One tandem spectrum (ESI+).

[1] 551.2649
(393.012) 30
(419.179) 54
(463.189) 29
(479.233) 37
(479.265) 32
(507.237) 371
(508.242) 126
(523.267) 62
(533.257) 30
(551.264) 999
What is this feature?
Tentative composition C30H40NaO8+. Eluted at 5.5 min.

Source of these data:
Study organism: Rivulariaceae
Mass spectrometer: maXis
Method: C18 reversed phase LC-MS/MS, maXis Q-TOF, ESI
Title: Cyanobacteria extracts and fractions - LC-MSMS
Keywords: Rivulariaceae, Cyanobacteria
MassIVE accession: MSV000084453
